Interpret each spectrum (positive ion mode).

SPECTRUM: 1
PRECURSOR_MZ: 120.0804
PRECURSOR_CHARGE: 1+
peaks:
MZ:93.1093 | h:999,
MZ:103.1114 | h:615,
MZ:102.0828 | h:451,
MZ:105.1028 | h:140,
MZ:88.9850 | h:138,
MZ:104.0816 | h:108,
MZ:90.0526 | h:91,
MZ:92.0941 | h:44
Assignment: Composition C8H10N+; not identified further. A better scan would help confirm this. Much of the strong signal is not assigned to this ion. RT 7.9 min.

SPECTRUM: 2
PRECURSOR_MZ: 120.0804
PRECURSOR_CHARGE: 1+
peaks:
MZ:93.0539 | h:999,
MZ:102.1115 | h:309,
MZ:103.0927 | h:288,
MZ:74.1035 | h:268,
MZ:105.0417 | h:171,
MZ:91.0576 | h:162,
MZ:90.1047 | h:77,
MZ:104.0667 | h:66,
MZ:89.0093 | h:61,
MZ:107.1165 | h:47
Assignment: Ion formula probably C8H10N+. A better scan would help confirm this. Much of the strong signal is not assigned to this ion. RT 8.4 min.

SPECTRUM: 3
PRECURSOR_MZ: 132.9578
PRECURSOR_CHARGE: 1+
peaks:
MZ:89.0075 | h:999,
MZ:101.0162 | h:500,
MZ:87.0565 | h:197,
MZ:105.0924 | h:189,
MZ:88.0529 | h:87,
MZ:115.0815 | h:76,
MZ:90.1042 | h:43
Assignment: Likely inorganic or metal-containing ion. A better scan would help confirm this. Confidence 0.66. RT 8.4 min.

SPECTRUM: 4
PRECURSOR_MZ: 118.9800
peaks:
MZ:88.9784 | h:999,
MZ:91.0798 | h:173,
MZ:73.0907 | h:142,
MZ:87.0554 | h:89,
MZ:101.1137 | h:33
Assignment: Likely inorganic or metal-containing ion. A better scan would help confirm this. Confidence 0.78. RT 8.5 min.

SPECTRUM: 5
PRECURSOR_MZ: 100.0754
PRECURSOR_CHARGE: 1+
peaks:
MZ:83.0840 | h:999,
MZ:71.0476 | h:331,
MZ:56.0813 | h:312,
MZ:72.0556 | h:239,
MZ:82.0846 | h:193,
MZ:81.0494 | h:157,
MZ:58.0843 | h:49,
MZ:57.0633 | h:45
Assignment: Ion formula probably C5H10NO+. Much of the strong signal is not assigned to this ion. RT 8.6 min.

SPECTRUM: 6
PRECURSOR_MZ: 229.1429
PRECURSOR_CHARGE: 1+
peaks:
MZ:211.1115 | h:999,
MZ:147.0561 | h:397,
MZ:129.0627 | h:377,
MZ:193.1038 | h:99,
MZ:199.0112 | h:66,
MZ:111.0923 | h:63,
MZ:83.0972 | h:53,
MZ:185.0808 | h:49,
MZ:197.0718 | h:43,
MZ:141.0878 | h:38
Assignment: Composition C12H21O4+; not identified further. A better scan would help confirm this. Much of the strong signal is not assigned to this ion. RT 8.6 min.

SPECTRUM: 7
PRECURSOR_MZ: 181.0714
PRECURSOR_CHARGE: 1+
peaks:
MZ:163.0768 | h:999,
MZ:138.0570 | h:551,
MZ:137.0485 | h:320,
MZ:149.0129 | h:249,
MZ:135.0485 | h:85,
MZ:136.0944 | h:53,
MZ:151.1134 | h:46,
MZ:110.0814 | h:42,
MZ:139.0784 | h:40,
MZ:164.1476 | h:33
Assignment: Ion formula probably C7H9N4O2+. A better scan would help confirm this. Much of the strong signal is not assigned to this ion. RT 8.7 min.

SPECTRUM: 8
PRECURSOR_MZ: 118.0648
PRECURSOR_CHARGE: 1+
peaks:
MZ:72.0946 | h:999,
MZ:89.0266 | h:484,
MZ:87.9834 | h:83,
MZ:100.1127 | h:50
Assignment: Ion formula probably C8H8N+. A better scan would help confirm this. Much of the strong signal is not assigned to this ion. RT 9.0 min.

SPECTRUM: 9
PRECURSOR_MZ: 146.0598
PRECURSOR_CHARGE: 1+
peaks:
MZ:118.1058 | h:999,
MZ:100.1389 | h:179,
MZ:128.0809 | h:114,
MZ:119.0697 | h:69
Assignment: Ion formula probably C9H8NO+. A better scan would help confirm this. Much of the strong signal is not assigned to this ion. RT 9.1 min.

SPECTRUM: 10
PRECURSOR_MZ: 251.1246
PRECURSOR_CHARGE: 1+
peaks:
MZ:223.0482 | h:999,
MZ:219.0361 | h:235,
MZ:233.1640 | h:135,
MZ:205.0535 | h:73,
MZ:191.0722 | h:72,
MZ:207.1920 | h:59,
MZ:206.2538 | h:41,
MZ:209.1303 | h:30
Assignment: Ion formula probably C12H20NaO4+. Another ion of the same compound would help confirm this. Much of the strong signal is not assigned to this ion. RT 9.2 min.

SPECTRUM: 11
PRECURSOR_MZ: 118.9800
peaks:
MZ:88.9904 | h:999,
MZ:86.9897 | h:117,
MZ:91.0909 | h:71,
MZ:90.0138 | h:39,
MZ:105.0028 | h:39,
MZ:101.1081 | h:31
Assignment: Likely inorganic or metal-containing ion. A better scan would help confirm this. Confidence 0.78. RT 9.3 min.

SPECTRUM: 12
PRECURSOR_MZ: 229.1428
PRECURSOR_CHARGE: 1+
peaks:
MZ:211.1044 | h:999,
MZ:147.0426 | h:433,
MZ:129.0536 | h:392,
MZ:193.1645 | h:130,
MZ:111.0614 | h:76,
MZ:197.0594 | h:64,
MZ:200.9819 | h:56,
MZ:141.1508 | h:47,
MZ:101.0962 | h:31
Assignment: Ion formula probably C12H21O4+. A better scan would help confirm this. Much of the strong signal is not assigned to this ion. RT 9.3 min.

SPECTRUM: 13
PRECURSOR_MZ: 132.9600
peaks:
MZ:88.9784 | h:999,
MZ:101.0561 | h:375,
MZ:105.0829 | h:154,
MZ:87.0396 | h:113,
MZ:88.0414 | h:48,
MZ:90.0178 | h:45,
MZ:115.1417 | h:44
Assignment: Likely inorganic or metal-containing ion. A better scan would help confirm this. Confidence 0.78. RT 9.5 min.

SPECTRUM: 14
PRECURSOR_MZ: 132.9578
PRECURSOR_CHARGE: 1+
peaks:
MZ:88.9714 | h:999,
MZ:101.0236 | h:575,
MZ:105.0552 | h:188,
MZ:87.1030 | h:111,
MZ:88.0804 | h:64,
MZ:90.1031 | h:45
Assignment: Likely inorganic or metal-containing ion. A better scan would help confirm this. Confidence 0.68. RT 9.6 min.

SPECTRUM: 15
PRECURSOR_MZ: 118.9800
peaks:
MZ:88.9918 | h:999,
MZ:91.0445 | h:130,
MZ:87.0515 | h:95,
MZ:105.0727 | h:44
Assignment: Likely inorganic or metal-containing ion. A better scan would help confirm this. Confidence 0.78. RT 9.7 min.

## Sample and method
Species: Homo sapiens
MS platform: LTQ Orbitrap Velos (Thermo Scientific)
Material: maternal plasma
Project: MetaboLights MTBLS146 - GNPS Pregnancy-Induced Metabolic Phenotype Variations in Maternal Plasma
